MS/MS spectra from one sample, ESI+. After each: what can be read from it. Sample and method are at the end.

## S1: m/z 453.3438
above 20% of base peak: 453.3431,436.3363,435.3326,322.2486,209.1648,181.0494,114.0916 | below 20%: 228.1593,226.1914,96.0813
Best ion formula, uncertain: C24H45N4O4+. RT 2.4 min.
Peaks:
- 96.0813 C6H10N+
- 114.0916 C6H12NO+
- 181.0494 C9H9O4+
- 209.1648 C12H21N2O+
- 226.1914 C12H24N3O+
- 228.1593 C12H22NO3+
- 322.2486 C18H32N3O2+ (loss of C6H13NO2)
- 435.3326 C24H43N4O3+ (loss of H2O)
- 453.3431 precursor

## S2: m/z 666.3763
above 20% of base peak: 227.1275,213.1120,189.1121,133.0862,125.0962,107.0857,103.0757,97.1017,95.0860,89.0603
Fragments with one fitting formula: 107.0857 C8H11+, 103.0757 C5H11O2+, 97.1017 C7H13+, 95.0860 C7H11+, 89.0603 C4H9O2+. Commonly read as 89.0603 (polyethylene glycol unit), though other structures fit. No confident formula. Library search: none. RT 4.4 min.

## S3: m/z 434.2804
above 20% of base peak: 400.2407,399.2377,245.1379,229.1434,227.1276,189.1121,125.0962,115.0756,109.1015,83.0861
Fragments with one fitting formula: 115.0756 C6H11O2+, 109.1015 C8H13+, 83.0861 C6H11+. No confident formula. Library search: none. RT 4.4 min.

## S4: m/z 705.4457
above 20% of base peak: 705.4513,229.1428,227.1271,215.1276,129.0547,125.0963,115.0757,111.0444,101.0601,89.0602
Fragments with one fitting formula: 129.0547 C6H9O3+, 115.0757 C6H11O2+, 111.0444 C6H7O2+, 101.0601 C5H9O2+, 89.0602 C4H9O2+. Commonly read as 89.0602 (polyethylene glycol unit), though other structures fit. No confident formula. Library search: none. RT 5.1 min.

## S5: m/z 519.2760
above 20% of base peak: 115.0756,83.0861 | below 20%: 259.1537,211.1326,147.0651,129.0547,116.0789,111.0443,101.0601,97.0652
Fragments with one fitting formula: 115.0756 C6H11O2+, 111.0443 C6H7O2+, 101.0601 C5H9O2+, 97.0652 C6H9O+, 83.0861 C6H11+. Candidate ion formulas, none certain: C29H43O6S+ (score 0.24, explains 96%); C32H39O6+ (score 0.08, explains 93%). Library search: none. RT 4.8 min.

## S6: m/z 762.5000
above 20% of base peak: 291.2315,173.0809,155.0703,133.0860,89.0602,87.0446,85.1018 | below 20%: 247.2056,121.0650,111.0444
[M+NH4]+ of C39H68O13; best candidate, uncertain: CCCCCCCCCc1ccc(OCCOCCOCCOCCOCCOCCOCCOCCOCCOC(=O)CCCCC(=O)O)cc1. RT 5.5 min.
Peaks:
- 85.1018 C6H13+
- 87.0446 C4H7O2+
- 89.0602 C4H9O2+
- 111.0444 C6H7O2+
- 121.0650 C8H9O+
- 155.0703 C8H11O3+
- 173.0809 C8H13O4+
- 247.2056 C17H27O+
- 291.2315 C19H31O2+
Chance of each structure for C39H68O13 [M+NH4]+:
- CCCCCCCCCc1ccc(OCCOCCOCCOCCOCCOCCOCCOCCOCCOC(=O)CCCCC(=O)O)cc1: 53%
- not listed: 47%

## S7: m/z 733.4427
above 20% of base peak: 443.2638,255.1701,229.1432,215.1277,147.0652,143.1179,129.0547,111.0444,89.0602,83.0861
Fragments with one fitting formula: 129.0547 C6H9O3+, 111.0444 C6H7O2+, 89.0602 C4H9O2+, 83.0861 C6H11+. Commonly read as 89.0602 (polyethylene glycol unit), though other structures fit. No confident formula. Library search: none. RT 5.0 min.

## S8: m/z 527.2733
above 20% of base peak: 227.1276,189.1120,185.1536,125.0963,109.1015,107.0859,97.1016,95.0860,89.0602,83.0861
Fragments with one fitting formula: 109.1015 C8H13+, 107.0859 C8H11+, 97.1016 C7H13+, 95.0860 C7H11+, 89.0602 C4H9O2+, 83.0861 C6H11+. Commonly read as 89.0602 (polyethylene glycol unit), though other structures fit. No confident formula. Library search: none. RT 4.9 min.

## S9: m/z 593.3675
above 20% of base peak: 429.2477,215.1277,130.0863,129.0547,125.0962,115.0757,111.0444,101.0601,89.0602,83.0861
Best ion formula, uncertain: C33H53O9+. RT 5.0 min.
Peaks:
- 83.0861 C6H11+
- 101.0601 C5H9O2+
- 111.0444 C6H7O2+
- 115.0757 C6H11O2+
- 129.0547 C6H9O3+
- 215.1277 C11H19O4+
- 429.2477 C22H37O8+ (loss of C11H16O)

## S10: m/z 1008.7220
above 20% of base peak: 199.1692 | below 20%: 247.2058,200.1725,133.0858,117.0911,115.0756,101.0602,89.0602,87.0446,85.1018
Fragments with one fitting formula: 117.0911 C6H13O2+, 101.0602 C5H9O2+, 89.0602 C4H9O2+, 87.0446 C4H7O2+, 85.1018 C6H13+. No confident formula. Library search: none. RT 6.1 min.

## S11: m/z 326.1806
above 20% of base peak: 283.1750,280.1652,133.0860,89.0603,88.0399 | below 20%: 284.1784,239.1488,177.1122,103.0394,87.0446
[M+H]+ of C13H27NO8; best candidate, uncertain: NC(=O)OCCOCCOCCOCCOCCOCCO. RT 1.8 min.
Peaks:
- 87.0446 C4H7O2+
- 88.0399 C3H6NO2+
- 89.0603 C4H9O2+
- 103.0394 C4H7O3+
- 177.1122 C8H17O4+ (loss of C5H11NO4)
- 239.1488 C10H23O6+ (loss of C3H5NO2)
- 283.1750 C12H27O7+ (loss of HNCO)
Chance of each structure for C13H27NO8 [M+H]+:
- NC(=O)OCCOCCOCCOCCOCCOCCO: 65%
- not listed: 35%

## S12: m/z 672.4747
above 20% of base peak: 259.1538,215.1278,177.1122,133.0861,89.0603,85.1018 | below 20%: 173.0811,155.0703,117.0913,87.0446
Fragments with one fitting formula: 117.0913 C6H13O2+, 89.0603 C4H9O2+, 87.0446 C4H7O2+, 85.1018 C6H13+. Commonly read as 89.0603 (polyethylene glycol unit), though other structures fit. No confident formula. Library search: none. RT 5.7 min.

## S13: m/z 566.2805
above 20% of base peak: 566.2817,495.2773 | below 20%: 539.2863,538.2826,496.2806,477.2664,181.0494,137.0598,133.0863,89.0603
Fragments with one fitting formula: 89.0603 C4H9O2+. No confident formula. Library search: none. RT 2.8 min.

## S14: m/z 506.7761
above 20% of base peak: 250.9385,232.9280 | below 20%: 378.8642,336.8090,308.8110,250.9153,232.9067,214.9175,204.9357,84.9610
Reads as inorganic or metal-containing ion. RT 7.9 min.

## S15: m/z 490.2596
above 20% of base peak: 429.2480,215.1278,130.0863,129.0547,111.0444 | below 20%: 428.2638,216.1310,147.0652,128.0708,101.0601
Fragments with one fitting formula: 129.0547 C6H9O3+, 128.0708 C6H10NO2+, 111.0444 C6H7O2+, 101.0601 C5H9O2+. No confident formula. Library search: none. RT 4.5 min.

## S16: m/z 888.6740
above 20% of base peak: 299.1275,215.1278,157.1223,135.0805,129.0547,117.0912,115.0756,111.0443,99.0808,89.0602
Fragments with one fitting formula: 117.0912 C6H13O2+, 115.0756 C6H11O2+, 111.0443 C6H7O2+, 99.0808 C6H11O+, 89.0602 C4H9O2+. Commonly read as 89.0602 (polyethylene glycol unit), though other structures fit. No confident formula. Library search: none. RT 5.7 min.

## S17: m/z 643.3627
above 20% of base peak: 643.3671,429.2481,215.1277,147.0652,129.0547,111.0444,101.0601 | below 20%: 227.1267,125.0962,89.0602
Fragments with one fitting formula: 129.0547 C6H9O3+, 111.0444 C6H7O2+, 101.0601 C5H9O2+, 89.0602 C4H9O2+. Commonly read as 89.0602 (polyethylene glycol unit), though other structures fit. No confident formula. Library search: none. RT 5.1 min.

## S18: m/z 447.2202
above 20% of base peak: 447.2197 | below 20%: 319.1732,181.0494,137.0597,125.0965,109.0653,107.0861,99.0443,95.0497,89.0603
Fragments with one fitting formula: 109.0653 C7H9O+, 107.0861 C8H11+, 99.0443 C5H7O2+, 95.0497 C6H7O+, 89.0603 C4H9O2+. Commonly read as 89.0603 (polyethylene glycol unit), though other structures fit. Candidate ion formulas, none certain: C25H35O5S+ (score 0.23, explains 78%). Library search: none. RT 2.9 min.

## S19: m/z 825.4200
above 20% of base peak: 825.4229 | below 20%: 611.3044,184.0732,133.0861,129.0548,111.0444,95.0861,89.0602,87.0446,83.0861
Fragments with one fitting formula: 129.0548 C6H9O3+, 111.0444 C6H7O2+, 95.0861 C7H11+, 89.0602 C4H9O2+, 87.0446 C4H7O2+, 83.0861 C6H11+. Commonly read as 89.0602 (polyethylene glycol unit), though other structures fit. No confident formula. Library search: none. RT 5.3 min.

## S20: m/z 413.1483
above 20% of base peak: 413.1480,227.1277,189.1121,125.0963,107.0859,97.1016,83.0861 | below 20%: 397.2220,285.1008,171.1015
Fragments with one fitting formula: 107.0859 C8H11+, 97.1016 C7H13+, 83.0861 C6H11+. Candidate ion formulas, none certain: C16H29O10S+ (score 0.40, explains 96%). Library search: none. RT 4.0 min.

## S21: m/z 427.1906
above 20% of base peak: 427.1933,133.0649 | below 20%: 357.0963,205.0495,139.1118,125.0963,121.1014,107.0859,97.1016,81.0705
Candidate ion formulas, none certain: C28H27O4+ (score 0.70, explains 95%). If C28H27O4+: assigned ions: 205.0495 C11H9O4+, 139.1118 C9H15O+, 133.0649 C9H9O+, 121.1014 C9H13+, 107.0859 C8H11+, 97.1016 C7H13+, 81.0705 C6H9+. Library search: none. RT 4.2 min.

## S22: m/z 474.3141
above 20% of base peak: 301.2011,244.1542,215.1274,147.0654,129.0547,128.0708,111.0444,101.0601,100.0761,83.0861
Fragments with one fitting formula: 129.0547 C6H9O3+, 128.0708 C6H10NO2+, 111.0444 C6H7O2+, 101.0601 C5H9O2+, 100.0761 C5H10NO+, 83.0861 C6H11+. No confident formula. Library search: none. RT 4.3 min.

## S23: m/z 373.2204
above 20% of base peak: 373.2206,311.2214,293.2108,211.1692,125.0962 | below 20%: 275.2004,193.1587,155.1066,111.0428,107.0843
Precursor loses C6H10O5 to 211.1692, C6H12O6 to 193.1587. Candidate ion formulas, none certain: C19H33O7+ (score 0.14, explains 68%). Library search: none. RT 3.4 min.

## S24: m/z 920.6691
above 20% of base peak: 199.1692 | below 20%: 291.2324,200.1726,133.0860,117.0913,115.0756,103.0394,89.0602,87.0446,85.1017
Fragments with one fitting formula: 117.0913 C6H13O2+, 115.0756 C6H11O2+, 103.0394 C4H7O3+, 89.0602 C4H9O2+, 87.0446 C4H7O2+, 85.1017 C6H13+. No confident formula. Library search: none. RT 6.2 min.

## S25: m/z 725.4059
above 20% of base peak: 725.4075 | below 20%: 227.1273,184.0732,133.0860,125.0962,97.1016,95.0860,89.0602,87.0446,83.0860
Fragments with one fitting formula: 97.1016 C7H13+, 95.0860 C7H11+, 89.0602 C4H9O2+, 87.0446 C4H7O2+, 83.0860 C6H11+. Commonly read as 89.0602 (polyethylene glycol unit), though other structures fit. Candidate ion formulas, none certain: C33H61N2O15+ (score 0.19, explains 100%). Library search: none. RT 5.2 min.

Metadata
Listed for the study as a whole: Homo sapiens, environmental samples
MS platform: Orbitrap (Q-Exactive)
Study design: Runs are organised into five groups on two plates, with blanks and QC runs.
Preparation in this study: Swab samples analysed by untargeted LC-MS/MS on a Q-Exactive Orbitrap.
Material: swab
MassIVE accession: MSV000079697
